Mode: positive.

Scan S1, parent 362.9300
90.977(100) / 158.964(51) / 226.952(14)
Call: Likely salt cluster ion: C2H9O10SNa6+. (p = 0.97). RT 11.6 min.

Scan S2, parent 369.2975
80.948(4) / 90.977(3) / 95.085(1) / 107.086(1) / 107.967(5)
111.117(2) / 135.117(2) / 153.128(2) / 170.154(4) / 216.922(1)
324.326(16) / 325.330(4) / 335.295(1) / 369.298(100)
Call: The ion is C20H42NaO4+. Another ion of the same compound would help confirm this. RT 11.3 min.

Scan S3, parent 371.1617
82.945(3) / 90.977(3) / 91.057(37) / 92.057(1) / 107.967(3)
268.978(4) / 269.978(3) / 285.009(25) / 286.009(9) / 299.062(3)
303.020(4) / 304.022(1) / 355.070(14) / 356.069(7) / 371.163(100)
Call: Likely metal adduct ion. (p = 0.61). RT 11.5 min.

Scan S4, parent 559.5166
90.977(1) / 101.071(15) C4H9N2O+ / 135.003(1) / 142.938(1) / 158.965(1)
339.158(7) / 373.256(1) / 407.145(1) / 477.437(1) / 559.517(100) C34H68N2NaO2+ (precursor)
Call: [M+Na]+ of C34H68N2O2; a weak lead is N-[2-(hexadecanoylamino)ethyl]hexadecanamide, CCCCCCCCCCCCCCCC(=O)NCCNC(=O)CCCCCCCCCCCCCCC or something close to it. Another ion of the same compound would help confirm this. (p = 0.62). RT 11.3 min.

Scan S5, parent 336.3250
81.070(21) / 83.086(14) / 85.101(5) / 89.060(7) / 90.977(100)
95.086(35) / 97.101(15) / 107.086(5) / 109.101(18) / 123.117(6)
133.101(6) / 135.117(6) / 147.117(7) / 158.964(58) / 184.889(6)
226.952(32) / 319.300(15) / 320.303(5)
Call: The ion is C22H42NO+. Much of the strong signal is not assigned to this ion. RT 11.3 min.

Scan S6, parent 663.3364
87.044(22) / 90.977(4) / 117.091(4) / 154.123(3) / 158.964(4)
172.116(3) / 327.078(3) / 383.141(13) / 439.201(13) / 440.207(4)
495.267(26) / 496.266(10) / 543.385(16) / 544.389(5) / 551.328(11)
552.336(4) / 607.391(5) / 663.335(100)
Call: Low-mass fragments fit 154.123 C9H16NO+, 117.091 C6H13O2+, 87.044 C4H7O2+. RT 11.4 min.

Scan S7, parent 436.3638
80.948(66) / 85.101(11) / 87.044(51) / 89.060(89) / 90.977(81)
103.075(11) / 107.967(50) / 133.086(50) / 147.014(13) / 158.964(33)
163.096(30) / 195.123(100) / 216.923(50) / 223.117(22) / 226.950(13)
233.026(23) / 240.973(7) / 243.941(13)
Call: Low-mass fragments fit 133.086 C6H13O3+, 103.075 C5H11O2+, 89.060 C4H9O2+, 87.044 C4H7O2+, 85.101 C6H13+. RT 11.5 min.

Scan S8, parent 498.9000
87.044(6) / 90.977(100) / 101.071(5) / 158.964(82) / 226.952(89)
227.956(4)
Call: Likely salt cluster ion: C7H3O10F6Na6+. (p = 0.96). RT 11.3 min.

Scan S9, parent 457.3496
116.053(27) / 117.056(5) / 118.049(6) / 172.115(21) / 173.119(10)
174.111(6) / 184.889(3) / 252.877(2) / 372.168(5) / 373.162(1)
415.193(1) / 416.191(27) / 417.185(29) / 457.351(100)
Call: The ion is C24H50NaO6+. Another ion of the same compound would help confirm this. Much of the strong signal is not assigned to this ion. RT 11.4 min.

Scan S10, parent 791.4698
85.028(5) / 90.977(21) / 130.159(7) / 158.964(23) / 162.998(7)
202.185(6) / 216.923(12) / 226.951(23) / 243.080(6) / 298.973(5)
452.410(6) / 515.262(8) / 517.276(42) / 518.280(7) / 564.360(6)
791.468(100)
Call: Low-mass fragments fit 130.159 C8H20N+, 85.028 C4H5O2+. RT 11.6 min.

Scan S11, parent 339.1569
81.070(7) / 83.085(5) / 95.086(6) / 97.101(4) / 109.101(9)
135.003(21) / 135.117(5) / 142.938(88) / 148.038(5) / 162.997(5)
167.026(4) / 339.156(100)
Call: Formula candidates: C15H32O2PS2+ 0.16. Low-mass fragments fit 135.117 C10H15+, 109.101 C8H13+, 95.086 C7H11+, 83.085 C6H11+, 81.070 C6H9+. RT 11.4 min.

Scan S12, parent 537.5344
281.295(30) C18H37N2+ / 282.278(100) C18H36NO+ / 283.282(22) / 299.305(22) C18H39N2O+ / 300.308(5)
537.536(5) C34H69N2O2+ (precursor)
Call: [M+H]+ of C34H68N2O2; a weak lead is N-[2-(hexadecanoylamino)ethyl]hexadecanamide, CCCCCCCCCCCCCCCC(=O)NCCNC(=O)CCCCCCCCCCCCCCC or something close to it. (p = 0.68). RT 11.6 min.
Candidates for C34H68N2O2 [M+H]+, with the chance of each: N-[2-(hexadecanoylamino)ethyl]hexadecanamide, CCCCCCCCCCCCCCCC(=O)NCCNC(=O)CCCCCCCCCCCCCCC: 68%; not listed: 32%

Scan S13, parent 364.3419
85.101(16) C6H13+ / 89.060(100) / 90.063(4) / 90.977(23) / 91.980(3)
107.070(6) C4H11O3+ / 133.086(27) / 151.096(73) C6H15O4+ / 152.100(6) / 158.964(8)
159.967(4) / 160.969(3) / 347.316(16) C20H43O4+ (loss of NH3)
Call: [M+NH4]+ of C20H42O4; a weak lead is 2-[2-(2-tetradecoxyethoxy)ethoxy]ethanol, CCCCCCCCCCCCCCOCCOCCOCCO or something close to it. Likely class: Organooxygen compounds. (p = 0.60). RT 11.4 min.
Candidates for C20H42O4 [M+NH4]+, with the chance of each: 2-[2-(2-tetradecoxyethoxy)ethoxy]ethanol, CCCCCCCCCCCCCCOCCOCCOCCO: 60%; not listed: 40%

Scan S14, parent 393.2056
89.042(4) C4H9S+ / 116.053(77) C5H10NS+ / 117.057(4) / 172.115(100) C9H18NS+ / 173.119(13)
204.088(22) C9H18NS2+ / 205.090(3)
Call: Ion C18H37N2OS3+, likely [M+H]+ of C18H36N2OS3; structure open. (p = 0.75). RT 11.4 min.
Candidates for C18H36N2OS3 [M+H]+, with the chance of each: CCCCN(CCCC)C(=O)SSC(=S)N(CCCC)CCCC (in silico): 10%; CCCCN(CCCC)C(=S)S(=O)C(=S)N(CCCC)CCCC (in silico): 5%; not listed: 85%

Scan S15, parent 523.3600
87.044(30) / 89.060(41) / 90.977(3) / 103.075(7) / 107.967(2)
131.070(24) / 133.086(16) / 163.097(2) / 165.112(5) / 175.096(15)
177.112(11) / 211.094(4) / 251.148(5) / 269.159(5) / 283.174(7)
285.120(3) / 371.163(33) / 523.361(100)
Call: Low-mass fragments fit 103.075 C5H11O2+, 89.060 C4H9O2+, 87.044 C4H7O2+. RT 11.5 min.

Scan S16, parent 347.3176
85.101(22) C6H13+ / 89.060(100) / 133.086(16) / 151.096(38) C6H15O4+
Call: [M+H]+ of C20H42O4; a weak lead is 2-[2-(2-tetradecoxyethoxy)ethoxy]ethanol, CCCCCCCCCCCCCCOCCOCCOCCO or something close to it. (p = 0.54). RT 11.4 min.
Candidates for C20H42O4 [M+H]+, with the chance of each: 2-[2-(2-tetradecoxyethoxy)ethoxy]ethanol, CCCCCCCCCCCCCCOCCOCCOCCO: 54%; not listed: 46%

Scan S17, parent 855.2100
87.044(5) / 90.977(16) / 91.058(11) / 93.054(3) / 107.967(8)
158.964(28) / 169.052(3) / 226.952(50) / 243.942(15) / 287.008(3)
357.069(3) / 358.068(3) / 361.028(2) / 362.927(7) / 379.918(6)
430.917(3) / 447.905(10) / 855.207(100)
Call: Low-mass fragments fit 93.054 C3H9O3+, 87.044 C4H7O2+. RT 11.6 min.

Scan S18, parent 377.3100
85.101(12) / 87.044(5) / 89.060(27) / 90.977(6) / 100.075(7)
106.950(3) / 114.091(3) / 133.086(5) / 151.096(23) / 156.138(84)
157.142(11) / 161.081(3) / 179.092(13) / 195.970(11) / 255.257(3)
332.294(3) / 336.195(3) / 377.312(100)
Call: Low-mass fragments fit 156.138 C9H18NO+, 133.086 C6H13O3+, 89.060 C4H9O2+, 87.044 C4H7O2+, 85.101 C6H13+. RT 11.4 min.

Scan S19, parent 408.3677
83.086(4) C6H11+ / 85.101(13) C6H13+ / 89.060(100) / 90.063(4) / 107.070(8) C4H11O3+
116.053(11) / 133.086(45) / 151.097(7) C6H15O4+ / 156.138(8) C9H18NO+ / 172.115(15)
177.112(11) / 195.123(41) C8H19O5+ / 196.126(5) / 340.160(5) / 391.341(25) C22H47O5+ (loss of NH3)
392.345(11)
Call: [M+NH4]+ of C22H46O5; a weak lead is 2-[2-[2-(2-tetradecoxyethoxy)ethoxy]ethoxy]ethanol, CCCCCCCCCCCCCCOCCOCCOCCOCCO or something close to it. (p = 0.68). RT 11.4 min.
Candidates for C22H46O5 [M+NH4]+, with the chance of each: 2-[2-[2-(2-tetradecoxyethoxy)ethoxy]ethoxy]ethanol, CCCCCCCCCCCCCCOCCOCCOCCOCCO: 68%; not listed: 32%

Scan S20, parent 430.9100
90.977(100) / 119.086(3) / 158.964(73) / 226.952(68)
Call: Likely inorganic or metal-containing ion. (p = 0.80). RT 11.5 min.

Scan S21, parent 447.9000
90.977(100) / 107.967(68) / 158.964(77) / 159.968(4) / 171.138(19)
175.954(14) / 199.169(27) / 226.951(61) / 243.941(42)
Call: Likely inorganic or metal-containing ion. (p = 0.80). RT 11.5 min.

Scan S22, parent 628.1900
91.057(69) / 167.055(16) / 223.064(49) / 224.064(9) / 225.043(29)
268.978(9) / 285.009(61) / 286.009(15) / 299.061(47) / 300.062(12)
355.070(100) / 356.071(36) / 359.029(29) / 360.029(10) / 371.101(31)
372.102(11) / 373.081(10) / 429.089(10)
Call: Likely siloxane background ion. (p = 0.95). RT 11.5 min.

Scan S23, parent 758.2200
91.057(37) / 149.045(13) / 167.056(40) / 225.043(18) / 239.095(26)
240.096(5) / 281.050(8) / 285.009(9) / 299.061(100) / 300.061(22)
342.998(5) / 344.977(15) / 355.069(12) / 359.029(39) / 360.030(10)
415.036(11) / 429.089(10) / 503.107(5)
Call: Likely siloxane background ion. (p = 0.95). RT 11.4 min.

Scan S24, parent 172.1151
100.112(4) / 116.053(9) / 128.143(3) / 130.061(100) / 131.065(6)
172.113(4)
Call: Tentative composition C9H18NS+. This spectrum alone may not be enough to confirm it. Much of the strong signal is not assigned to this ion. RT 11.5 min.

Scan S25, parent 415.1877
116.053(100) C5H10NS+ / 117.057(6) / 119.086(15) C9H11+ / 172.115(94) C9H18NS+ / 173.119(11)
243.072(4) / 300.142(4) / 415.188(69) C18H36N2NaOS3+ (precursor)
Call: Ion C18H36N2NaOS3+, likely [M+Na]+ of C18H36N2OS3; structure open. Another ion of the same compound would help confirm this. (p = 0.70). RT 11.4 min.

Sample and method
Source given for the study: environmental samples
MS platform: Q Exactive
Preparation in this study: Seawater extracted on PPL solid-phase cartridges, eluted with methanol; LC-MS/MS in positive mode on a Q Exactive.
Material: seawater dissolved organic matter
Extract: PPL solid-phase extraction
Method: positive mode
Project: Marine DOM Hawaii K-Bay Survey
Accession: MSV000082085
